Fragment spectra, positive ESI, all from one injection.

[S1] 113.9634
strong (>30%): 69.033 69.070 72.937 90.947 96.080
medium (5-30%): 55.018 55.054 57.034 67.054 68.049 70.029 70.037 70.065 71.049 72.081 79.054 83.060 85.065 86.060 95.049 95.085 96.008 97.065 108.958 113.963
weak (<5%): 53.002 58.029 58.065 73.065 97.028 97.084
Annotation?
Likely iron adduct ion: FeC2H4NO+. A better scan would help confirm this. Confidence 0.95. Eluted at 0.2 min.

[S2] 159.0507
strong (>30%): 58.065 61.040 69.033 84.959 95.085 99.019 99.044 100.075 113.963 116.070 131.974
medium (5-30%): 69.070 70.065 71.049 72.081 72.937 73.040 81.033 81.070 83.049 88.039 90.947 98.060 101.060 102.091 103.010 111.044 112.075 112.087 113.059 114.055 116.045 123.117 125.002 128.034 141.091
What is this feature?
C4H7N4O3+; most likely C4H6N4O3 as [M+H]+. No structure assigned. Eluted at 0.3 min.

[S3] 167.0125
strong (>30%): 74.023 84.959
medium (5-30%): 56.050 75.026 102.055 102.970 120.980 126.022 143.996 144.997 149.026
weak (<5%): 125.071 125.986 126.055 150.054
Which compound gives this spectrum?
Likely inorganic or metal-containing ion. A better scan would help confirm this. Confidence 0.78. Eluted at 0.3 min.

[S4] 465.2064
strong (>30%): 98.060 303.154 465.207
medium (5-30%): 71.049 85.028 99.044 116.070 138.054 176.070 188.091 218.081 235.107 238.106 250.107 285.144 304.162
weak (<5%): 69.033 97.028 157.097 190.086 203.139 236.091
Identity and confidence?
Tentatively COC1=C(NC(CCC(N)=O)COC2OC(CO)C(O)C(O)C2O)CC(O)(CO)CC1=O or a related isomer (C19H32N2O11, [M+H]+). Confidence 0.52. Eluted at 0.3 min.
Possible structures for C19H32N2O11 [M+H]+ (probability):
0.26 COC1=C(NC(CCC(N)=O)COC2OC(CO)C(O)C(O)C2O)CC(O)(CO)CC1=O
0.13 COC1=C(NC(CCC(N)=O)COC2C(CO)OC(O)C(O)C2O)CC(O)(CO)CC1=O
0.61 not listed

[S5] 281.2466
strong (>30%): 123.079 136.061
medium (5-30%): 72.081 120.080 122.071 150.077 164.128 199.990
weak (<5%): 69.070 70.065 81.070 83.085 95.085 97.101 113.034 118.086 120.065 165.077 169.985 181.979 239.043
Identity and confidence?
Ion formula probably C18H33O2+. A better scan would help confirm this. Much of the strong signal is not assigned to this ion. Eluted at 0.3 min.

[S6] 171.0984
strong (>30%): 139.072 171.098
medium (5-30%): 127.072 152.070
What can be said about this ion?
Likely 2-N-(methoxymethyl)-1,3,5-triazine-2,4,6-triamine, COCNc1nc(N)nc(N)n1 (C5H10N6O, [M+H]+). Confidence 0.73. Eluted at 0.3 min.
Possible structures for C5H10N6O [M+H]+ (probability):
0.73 2-N-(methoxymethyl)-1,3,5-triazine-2,4,6-triamine, COCNc1nc(N)nc(N)n1
0.27 not listed

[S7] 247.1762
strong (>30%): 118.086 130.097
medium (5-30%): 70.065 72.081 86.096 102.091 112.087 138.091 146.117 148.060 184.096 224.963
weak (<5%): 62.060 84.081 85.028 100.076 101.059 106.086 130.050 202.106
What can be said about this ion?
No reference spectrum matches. Formula candidates: C10H23N4O3+ (score 0.08, explains 83%). Low-mass fragments fit 130.097 C5H12N3O+, 118.086 C5H12NO2+, 72.081 C4H10N+. Eluted at 0.3 min.

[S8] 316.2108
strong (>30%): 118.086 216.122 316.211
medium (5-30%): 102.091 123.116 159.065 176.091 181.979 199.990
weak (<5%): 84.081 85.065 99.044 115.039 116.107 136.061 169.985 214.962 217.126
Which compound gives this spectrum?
[M+H]+ of C16H29NO5; best candidate, uncertain: COC(=O)CCC(=O)OCCN1C(C)(C)CC(O)CC1(C)C. Confidence 0.62. Eluted at 0.3 min.
Possible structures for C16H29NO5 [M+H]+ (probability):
0.62 COC(=O)CCC(=O)OCCN1C(C)(C)CC(O)CC1(C)C
0.06 C=C(CC(=O)OC)OOCCN1C(C)(C)CC(O)CC1(C)C
0.03 COC(=O)CCC(=O)OCCN1C(C)(C)CCC(O)C1(C)C
0.29 not listed

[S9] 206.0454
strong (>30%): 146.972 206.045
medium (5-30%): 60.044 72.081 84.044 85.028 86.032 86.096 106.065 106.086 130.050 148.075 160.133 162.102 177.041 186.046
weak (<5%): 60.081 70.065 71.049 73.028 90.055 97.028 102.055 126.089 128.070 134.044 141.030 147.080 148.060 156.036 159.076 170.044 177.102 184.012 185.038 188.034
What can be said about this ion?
C5H13NNaO4S+; most likely C5H13NO4S as [M+Na]+. No structure assigned. A better scan would help confirm this. Confidence 0.81. Eluted at 0.3 min.
Possible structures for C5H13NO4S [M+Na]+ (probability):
0.11 choline sulfate, C[N+](C)(C)CCOS(=O)(=O)[O-]
0.89 not listed

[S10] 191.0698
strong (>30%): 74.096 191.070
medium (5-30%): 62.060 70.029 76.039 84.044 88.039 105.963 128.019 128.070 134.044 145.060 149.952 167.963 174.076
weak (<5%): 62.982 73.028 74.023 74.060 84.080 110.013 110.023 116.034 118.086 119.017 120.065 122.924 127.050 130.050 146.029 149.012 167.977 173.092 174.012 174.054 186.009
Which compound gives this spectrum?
Ion formula probably C11H11O3+. A better scan would help confirm this. Much of the strong signal is not assigned to this ion. Eluted at 0.2 min.

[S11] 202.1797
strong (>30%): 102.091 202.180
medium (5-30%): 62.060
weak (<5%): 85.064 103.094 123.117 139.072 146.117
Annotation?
Fragment formulas: 123.117 C9H15+, 102.091 C5H12NO+, 85.064 C5H9O+, 62.060 C2H8NO+. Likely 4-Hydroxy-1-(2-hydroxyethyl)-2,2,6,6-tetramethylpiperidine, CC1(C)CC(O)CC(C)(C)N1CCO (C11H23NO2, [M+H]+). Confidence 0.78. Eluted at 0.3 min.
Possible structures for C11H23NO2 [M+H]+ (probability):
0.78 4-Hydroxy-1-(2-hydroxyethyl)-2,2,6,6-tetramethylpiperidine, CC1(C)CC(O)CC(C)(C)N1CCO
0.04 1-(2-hydroxyethyl)-2,2,5,6-tetramethylpiperidin-4-ol, CC1C(O)CC(C)(C)N(CCO)C1C
0.04 1-(2-hydroxyethyl)-2,2,5,5-tetramethylpiperidin-4-ol, CC1(C)CN(CCO)C(C)(C)CC1O
0.14 not listed

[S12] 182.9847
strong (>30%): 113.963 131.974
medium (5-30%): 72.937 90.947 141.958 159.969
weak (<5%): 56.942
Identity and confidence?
Likely inorganic or metal-containing ion. Confidence 0.80. Eluted at 0.2 min.

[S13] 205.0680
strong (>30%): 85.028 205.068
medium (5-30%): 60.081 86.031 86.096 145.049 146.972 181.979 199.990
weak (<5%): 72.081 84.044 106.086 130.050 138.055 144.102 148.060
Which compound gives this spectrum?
Likely Mannitol, OCC(O)C(O)C(O)C(O)CO or a close isomer (C6H14O6, [M+Na]+). Confidence 0.85. Eluted at 0.3 min.
Possible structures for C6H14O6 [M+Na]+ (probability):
0.85 Mannitol, OCC(O)C(O)C(O)C(O)CO
0.15 not listed

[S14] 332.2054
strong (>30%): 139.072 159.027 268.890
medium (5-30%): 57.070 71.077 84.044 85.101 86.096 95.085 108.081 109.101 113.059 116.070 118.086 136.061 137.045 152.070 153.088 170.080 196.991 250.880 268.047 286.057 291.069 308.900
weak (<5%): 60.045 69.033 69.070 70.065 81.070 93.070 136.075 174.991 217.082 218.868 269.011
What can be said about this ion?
Ion formula probably C16H30NO6+. A better scan would help confirm this. Eluted at 0.4 min.

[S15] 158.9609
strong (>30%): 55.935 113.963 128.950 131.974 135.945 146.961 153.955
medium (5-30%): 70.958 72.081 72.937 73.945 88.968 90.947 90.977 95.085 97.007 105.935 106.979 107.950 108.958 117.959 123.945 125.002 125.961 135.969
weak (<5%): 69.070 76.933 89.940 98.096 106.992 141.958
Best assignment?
Likely inorganic or metal-containing ion. Confidence 0.80. Eluted at 0.2 min.

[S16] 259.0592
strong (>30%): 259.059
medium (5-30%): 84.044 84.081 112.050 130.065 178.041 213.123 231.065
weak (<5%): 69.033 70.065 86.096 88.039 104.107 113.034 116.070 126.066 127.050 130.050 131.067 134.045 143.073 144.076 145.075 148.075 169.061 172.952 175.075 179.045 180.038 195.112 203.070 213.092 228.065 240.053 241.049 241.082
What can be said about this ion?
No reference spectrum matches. Formula: undetermined. Mass differences fit H2O to 241.049, CO to 231.065. Low-mass fragments fit 112.050 C4H6N3O+, 84.081 C5H10N+, 84.044 C4H6NO+. Possible markers: 84.081 (lysine or pipecolate immonium), 84.044 (glutamate or glutamine fragment). Eluted at 0.3 min.

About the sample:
Species: Alternaria
Mass spectrometer: Q Exactive
Study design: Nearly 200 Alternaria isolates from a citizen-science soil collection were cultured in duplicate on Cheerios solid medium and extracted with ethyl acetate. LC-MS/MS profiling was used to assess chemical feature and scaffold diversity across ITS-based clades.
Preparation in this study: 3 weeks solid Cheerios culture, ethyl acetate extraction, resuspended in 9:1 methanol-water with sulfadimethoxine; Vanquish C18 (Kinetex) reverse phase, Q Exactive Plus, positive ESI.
This injection: extract: ethyl acetate; method: C18 reverse phase, positive ESI, Q Exactive; material: fungal culture extract; time: 3 weeks
Study: Chemical and Genetic Fungal Diversity
Tags: LCMS, ALTERNARIA
Accession: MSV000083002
